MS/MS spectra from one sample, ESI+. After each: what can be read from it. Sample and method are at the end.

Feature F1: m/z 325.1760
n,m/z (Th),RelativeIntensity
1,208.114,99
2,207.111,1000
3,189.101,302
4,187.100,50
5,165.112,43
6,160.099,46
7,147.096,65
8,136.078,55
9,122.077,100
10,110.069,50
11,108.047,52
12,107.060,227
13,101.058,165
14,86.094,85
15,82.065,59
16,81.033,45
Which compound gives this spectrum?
Formula candidates: C16H25N2O5+, score 0.44. Fragments with one fitting formula: 82.065 C5H8N+. Retention 2.3 min.

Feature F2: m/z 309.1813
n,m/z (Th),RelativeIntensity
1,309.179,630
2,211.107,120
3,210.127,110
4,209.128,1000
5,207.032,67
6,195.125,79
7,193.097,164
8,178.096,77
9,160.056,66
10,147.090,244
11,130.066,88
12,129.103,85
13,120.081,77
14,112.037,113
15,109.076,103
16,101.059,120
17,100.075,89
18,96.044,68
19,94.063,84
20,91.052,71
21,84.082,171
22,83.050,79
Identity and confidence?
Ion formula probably C16H25N2O4+. Retention 2.7 min.
Chance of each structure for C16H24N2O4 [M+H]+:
  COCC(NC(=O)OC(C)(C)C)C(=O)NCc1ccccc1, p=0.21
  none of these, p=0.79
Peak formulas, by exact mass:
  94.063: C6H8N+
  96.044: C5H6NO+
  100.075: C5H10NO+
  101.059: C5H9O2+
  109.076: C6H9N2+
  112.037: C5H6NO2+ (loss of C11H19NO2)
  147.090: C9H11N2+ (loss of C7H14O4)
  209.128: C11H17N2O2+ (loss of C5H8O2)
  210.127: C15H16N+ (loss of CH9NO4)
  211.107: C10H15N2O3+ (loss of C6H10O)
  309.179: C16H25N2O4+ (precursor)

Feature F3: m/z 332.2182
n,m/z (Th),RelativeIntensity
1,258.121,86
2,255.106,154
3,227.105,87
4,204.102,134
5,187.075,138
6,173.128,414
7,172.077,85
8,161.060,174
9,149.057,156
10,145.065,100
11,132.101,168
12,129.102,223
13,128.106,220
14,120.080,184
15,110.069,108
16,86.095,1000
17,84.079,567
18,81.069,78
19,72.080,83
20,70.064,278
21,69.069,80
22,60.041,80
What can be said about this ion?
Ion C15H30N3O5+, likely [M+H]+ of C15H29N3O5; structure open. A better scan would help confirm this. Retention 3.0 min.
Chance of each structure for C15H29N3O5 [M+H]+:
  Ser-Ile-Ile, CCC(C)C(NC(=O)C(NC(=O)C(N)CO)C(C)CC)C(=O)O, p=0.13
  Ser-Ile-Leu, CCC(C)C(NC(=O)C(N)CO)C(=O)NC(CC(C)C)C(=O)O, p=0.08
  Ser-Leu-Leu, CC(C)CC(NC(=O)C(CC(C)C)NC(=O)C(N)CO)C(=O)O, p=0.03
  Ser-Leu-Ile, CCC(C)C(NC(=O)C(CC(C)C)NC(=O)C(N)CO)C(=O)O, p=0.03
  none of these, p=0.73
Peak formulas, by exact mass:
  69.069: C5H9+
  70.064: C4H8N+
  72.080: C4H10N+
  81.069: C6H9+
  84.079: C5H10N+
  86.095: C5H12N+
  110.069: C5H8N3+
  120.080: C8H10N+
  128.106: C7H14NO+
  129.102: C6H13N2O+
  132.101: C6H14NO2+
  173.128: C8H17N2O2+ (loss of C7H13NO3)
  204.102: C12H14NO2+ (loss of C3H16N2O3)

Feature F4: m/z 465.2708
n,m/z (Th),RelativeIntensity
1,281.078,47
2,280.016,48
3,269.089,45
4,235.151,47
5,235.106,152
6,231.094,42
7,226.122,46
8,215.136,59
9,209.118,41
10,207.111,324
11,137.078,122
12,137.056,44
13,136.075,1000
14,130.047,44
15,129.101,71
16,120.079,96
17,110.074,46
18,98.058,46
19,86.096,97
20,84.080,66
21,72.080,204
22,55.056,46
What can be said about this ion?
Ion formula probably C23H37N4O6+. Retention 3.2 min.
Peak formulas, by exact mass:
  72.080: C4H10N+
  84.080: C5H10N+
  86.096: C5H12N+
  120.079: C8H10N+
  129.101: C6H13N2O+
  136.075: C8H10NO+
  137.056: C3H9N2O4+
  207.111: C11H15N2O2+
  215.136: C10H19N2O3+
  226.122: C15H16NO+
  231.094: C9H15N2O5+
  235.106: C12H15N2O3+
  235.151: C11H23O5+

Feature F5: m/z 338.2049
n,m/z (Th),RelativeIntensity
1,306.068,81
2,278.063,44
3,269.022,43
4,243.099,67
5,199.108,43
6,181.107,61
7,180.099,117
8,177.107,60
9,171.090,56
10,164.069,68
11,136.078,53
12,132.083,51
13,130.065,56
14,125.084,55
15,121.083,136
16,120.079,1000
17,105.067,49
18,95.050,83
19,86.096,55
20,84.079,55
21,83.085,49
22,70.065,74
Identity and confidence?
Fragments with one fitting formula: 130.065 C9H8N+, 86.096 C5H12N+, 70.065 C4H8N+. Retention 3.3 min.

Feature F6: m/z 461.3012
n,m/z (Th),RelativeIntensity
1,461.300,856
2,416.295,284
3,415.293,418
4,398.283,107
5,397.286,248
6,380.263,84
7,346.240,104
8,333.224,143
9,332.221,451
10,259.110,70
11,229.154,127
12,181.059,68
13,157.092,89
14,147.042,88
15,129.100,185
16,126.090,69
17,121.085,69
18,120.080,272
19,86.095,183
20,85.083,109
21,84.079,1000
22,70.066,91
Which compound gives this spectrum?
Neutral losses: CH2O2 to 415.293. Fragments with one fitting formula: 120.080 C8H10N+, 86.095 C5H12N+, 84.079 C5H10N+. Commonly read as 120.080 (phenylalanine immonium), 86.095 (leucine or isoleucine immonium), 84.079 (lysine or pipecolate immonium), though other structures fit. Retention 3.3 min.

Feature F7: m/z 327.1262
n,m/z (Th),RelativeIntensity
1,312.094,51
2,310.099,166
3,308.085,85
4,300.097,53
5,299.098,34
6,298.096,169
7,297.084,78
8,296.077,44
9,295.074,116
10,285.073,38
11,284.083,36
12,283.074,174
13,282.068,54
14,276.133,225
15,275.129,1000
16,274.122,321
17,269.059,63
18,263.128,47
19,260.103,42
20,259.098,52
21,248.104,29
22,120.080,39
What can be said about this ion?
Ion C19H20ClN2O+, likely [M+H]+ of C19H19ClN2O; structure open. Retention 3.3 min.

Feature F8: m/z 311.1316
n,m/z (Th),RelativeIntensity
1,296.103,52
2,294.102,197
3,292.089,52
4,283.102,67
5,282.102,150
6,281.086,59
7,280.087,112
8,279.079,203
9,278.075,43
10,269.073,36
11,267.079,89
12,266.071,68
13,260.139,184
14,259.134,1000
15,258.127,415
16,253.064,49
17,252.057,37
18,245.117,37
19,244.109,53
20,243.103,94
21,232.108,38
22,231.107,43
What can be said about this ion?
Likely Desloratadine, Clc1ccc2c(c1)CCc1cccnc1C2=C1CCNCC1 (C19H19ClN2, [M+H]+). Retention 3.3 min.
Chance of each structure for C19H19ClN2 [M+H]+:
  Desloratadine, Clc1ccc2c(c1)CCc1cccnc1C2=C1CCNCC1, p=0.82
  Clc1ccc2c(c1)CCc1ccncc1C2=C1CCNCC1, p=0.04
  none of these, p=0.14
Peak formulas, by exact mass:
  266.071: C17H13ClN+ (loss of C2H7N)
  280.087: C18H15ClN+ (loss of CH5N)
  282.102: C18H17ClN+ (loss of CH3N)
  294.102: C19H17ClN+ (loss of NH3)

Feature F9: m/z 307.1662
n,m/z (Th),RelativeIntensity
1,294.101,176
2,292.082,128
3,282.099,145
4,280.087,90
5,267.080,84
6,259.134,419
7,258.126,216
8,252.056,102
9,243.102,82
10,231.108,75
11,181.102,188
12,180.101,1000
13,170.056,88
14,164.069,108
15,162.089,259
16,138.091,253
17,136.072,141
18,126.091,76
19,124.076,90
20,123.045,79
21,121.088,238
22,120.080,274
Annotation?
Ion formula probably C16H23N2O4+. Retention 3.4 min.
Chance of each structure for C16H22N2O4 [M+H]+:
  COC(=O)C(Cc1ccccc1)NC(=O)NCC1CCCO1, p=0.16
  none of these, p=0.84
Peak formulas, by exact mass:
  120.080: C8H10N+ (loss of C8H13NO4)
  126.091: C7H12NO+ (loss of C9H11NO3)
  138.091: C8H12NO+ (loss of C8H11NO3)
  162.089: C10H12NO+ (loss of C6H11NO3)
  164.069: C9H10NO2+ (loss of C7H13NO2)
  180.101: C10H14NO2+ (loss of C6H9NO2)

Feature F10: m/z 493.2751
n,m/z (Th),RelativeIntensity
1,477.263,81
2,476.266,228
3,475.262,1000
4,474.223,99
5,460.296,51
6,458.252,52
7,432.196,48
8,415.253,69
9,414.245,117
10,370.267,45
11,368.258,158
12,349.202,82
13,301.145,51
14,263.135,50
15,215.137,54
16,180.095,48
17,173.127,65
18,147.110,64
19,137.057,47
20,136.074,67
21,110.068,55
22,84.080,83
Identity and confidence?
Neutral losses: H2O to 475.262. Fragments with one fitting formula: 84.080 C5H10N+. Retention 3.4 min.

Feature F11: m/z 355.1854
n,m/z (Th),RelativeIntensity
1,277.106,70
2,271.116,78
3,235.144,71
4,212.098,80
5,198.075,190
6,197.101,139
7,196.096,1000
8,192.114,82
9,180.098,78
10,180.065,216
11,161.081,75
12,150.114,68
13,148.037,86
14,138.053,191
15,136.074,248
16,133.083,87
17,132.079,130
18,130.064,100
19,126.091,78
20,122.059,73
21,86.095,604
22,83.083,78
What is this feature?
Fragments with one fitting formula: 126.091 C7H12NO+, 86.095 C5H12N+. Commonly read as 86.095 (leucine or isoleucine immonium), though other structures fit. Retention 3.5 min.

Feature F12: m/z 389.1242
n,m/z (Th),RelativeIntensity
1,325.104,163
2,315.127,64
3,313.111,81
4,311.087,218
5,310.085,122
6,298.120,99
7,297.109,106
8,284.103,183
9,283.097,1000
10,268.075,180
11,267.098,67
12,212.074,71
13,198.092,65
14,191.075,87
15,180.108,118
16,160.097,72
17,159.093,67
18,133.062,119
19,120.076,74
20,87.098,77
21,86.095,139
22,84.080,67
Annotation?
Neutral losses: CH2O2 + H2O to 325.104. Fragments with one fitting formula: 86.095 C5H12N+, 84.080 C5H10N+. Retention 3.6 min.

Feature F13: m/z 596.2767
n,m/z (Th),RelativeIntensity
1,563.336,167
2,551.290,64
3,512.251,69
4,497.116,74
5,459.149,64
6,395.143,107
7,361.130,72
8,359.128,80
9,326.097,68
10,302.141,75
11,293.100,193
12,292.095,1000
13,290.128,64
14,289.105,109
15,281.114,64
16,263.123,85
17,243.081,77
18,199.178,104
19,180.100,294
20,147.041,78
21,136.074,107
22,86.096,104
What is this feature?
Fragments with one fitting formula: 86.096 C5H12N+. Retention 3.8 min.

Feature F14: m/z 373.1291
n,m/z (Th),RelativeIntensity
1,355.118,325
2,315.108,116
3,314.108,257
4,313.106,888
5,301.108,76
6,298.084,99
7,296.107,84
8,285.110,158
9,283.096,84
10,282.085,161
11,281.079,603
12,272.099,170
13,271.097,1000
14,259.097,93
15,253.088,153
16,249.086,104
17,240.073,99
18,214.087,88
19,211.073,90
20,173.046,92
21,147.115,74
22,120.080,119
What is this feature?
Neutral losses: C2H4O2 to 313.106. Fragments with one fitting formula: 147.115 C11H15+, 120.080 C8H10N+. Retention 3.9 min.

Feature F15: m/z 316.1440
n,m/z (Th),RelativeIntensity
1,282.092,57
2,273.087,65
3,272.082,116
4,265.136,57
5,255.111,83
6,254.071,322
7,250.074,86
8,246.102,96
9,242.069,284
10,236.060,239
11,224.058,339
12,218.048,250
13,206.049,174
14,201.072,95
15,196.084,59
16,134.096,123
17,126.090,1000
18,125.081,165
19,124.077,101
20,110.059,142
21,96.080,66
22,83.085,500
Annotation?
Fragments with one fitting formula: 134.096 C9H12N+, 96.080 C6H10N+, 83.085 C6H11+. Retention 4.1 min.

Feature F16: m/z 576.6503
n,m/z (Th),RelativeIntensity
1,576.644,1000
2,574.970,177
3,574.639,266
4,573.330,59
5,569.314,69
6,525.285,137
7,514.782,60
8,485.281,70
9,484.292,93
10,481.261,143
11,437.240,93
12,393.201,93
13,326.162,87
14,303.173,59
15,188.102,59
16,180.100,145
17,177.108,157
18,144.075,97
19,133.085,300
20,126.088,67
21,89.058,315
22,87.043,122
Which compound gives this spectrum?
Fragments with one fitting formula: 89.058 C4H9O2+, 87.043 C4H7O2+. Commonly read as 89.058 (polyethylene glycol unit), though other structures fit. Retention 4.2 min.

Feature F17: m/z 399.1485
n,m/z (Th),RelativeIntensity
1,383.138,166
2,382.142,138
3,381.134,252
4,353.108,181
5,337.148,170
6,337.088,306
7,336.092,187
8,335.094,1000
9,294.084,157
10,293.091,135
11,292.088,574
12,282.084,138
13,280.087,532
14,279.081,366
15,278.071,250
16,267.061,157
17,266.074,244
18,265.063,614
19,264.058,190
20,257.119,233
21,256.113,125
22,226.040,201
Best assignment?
Tentatively CCOC(=O)N1CCC(=C2c3ccc(Cl)cc3C(O)Cc3cccnc32)CC1 or a related isomer (C22H23ClN2O3, [M+H]+). Retention 4.3 min.
Chance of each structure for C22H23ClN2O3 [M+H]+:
  CCOC(=O)N1CCC(=C2c3ccc(Cl)cc3C(O)Cc3cccnc32)CC1, p=0.20
  CCOC(=O)N1CCC(=C2c3ccc(Cl)cc3CC(O)c3cccnc32)CC1, p=0.08
  none of these, p=0.72
Peak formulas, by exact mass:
  226.040: C14H9ClN+ (loss of C8H15NO3)
  278.071: C18H13ClN+ (loss of C4H11NO3)
  280.087: C18H15ClN+ (loss of C4H9NO3)
  292.088: C19H15ClN+ (loss of C3H9NO3)
  335.094: C20H16ClN2O+ (loss of C2H8O2)
  381.134: C22H22ClN2O2+ (loss of H2O)

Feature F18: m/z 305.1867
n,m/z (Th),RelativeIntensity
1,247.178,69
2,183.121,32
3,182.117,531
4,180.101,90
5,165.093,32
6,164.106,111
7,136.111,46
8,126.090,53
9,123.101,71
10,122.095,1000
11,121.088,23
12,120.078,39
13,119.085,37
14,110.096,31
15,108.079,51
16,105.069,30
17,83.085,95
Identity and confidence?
Formula candidates: C17H25N2O3+, score 0.63. If right, neutral C17H24N2O3, [M+H]+. Assuming C17H25N2O3+: fragment formulas: 247.178 C15H23N2O+, 182.117 C10H16NO2+, 180.101 C10H14NO2+, 164.106 C10H14NO+, 136.111 C9H14N+, 126.090 C7H12NO+, 122.095 C8H12N+, 108.079 C7H10N+, 83.085 C6H11+. Retention 4.4 min.

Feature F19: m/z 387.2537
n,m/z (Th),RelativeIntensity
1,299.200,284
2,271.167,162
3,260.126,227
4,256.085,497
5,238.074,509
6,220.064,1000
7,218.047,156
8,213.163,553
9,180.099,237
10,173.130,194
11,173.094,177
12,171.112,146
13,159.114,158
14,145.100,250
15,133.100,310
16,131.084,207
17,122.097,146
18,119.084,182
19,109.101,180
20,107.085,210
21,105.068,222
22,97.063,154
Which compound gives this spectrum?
Ion formula probably C24H35O4+. Retention 4.4 min.

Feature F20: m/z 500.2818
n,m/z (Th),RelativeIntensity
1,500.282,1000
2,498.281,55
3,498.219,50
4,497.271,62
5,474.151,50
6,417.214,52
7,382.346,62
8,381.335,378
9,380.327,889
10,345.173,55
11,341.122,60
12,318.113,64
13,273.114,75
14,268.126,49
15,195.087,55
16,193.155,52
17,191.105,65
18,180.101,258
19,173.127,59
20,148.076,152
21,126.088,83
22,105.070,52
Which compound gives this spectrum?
Fragments with one fitting formula: 105.070 C8H9+. Retention 4.4 min.

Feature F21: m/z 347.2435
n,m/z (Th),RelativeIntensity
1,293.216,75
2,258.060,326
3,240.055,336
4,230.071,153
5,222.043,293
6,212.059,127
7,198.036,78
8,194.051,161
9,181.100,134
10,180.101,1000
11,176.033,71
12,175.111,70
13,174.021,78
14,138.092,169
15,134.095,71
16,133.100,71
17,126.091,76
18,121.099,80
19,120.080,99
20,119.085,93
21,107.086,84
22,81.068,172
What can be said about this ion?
Fragments with one fitting formula: 134.095 C9H12N+, 133.100 C10H13+, 120.080 C8H10N+, 119.085 C9H11+. Retention 4.6 min.

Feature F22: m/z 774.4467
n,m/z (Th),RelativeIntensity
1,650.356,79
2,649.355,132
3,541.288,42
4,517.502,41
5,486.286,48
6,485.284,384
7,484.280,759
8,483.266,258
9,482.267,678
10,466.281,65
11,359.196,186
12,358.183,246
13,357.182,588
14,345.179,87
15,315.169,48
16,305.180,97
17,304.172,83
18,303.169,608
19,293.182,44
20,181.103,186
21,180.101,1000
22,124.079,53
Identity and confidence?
Ion formula probably C43H60N5O8+. Retention 5.3 min.
Peak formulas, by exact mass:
  180.101: C10H14NO2+
  303.169: C17H23N2O3+
  305.180: C12H25N4O5+
  345.179: C19H25N2O4+
  357.182: C25H25O2+
  482.267: C32H36NO3+
  483.266: C24H39N2O8+
  650.356: C40H48N3O5+ (loss of C3H12N2O3)

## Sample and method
Organism or sample type: Homo sapiens
MS platform: maXis
Preparation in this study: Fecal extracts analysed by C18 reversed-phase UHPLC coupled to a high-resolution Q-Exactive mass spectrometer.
Clinical group: Crohn's disease
Material: feces
Study: IBD Severity Part 2 Human Samples
Tags: Human, IBD, Fecal, Serum
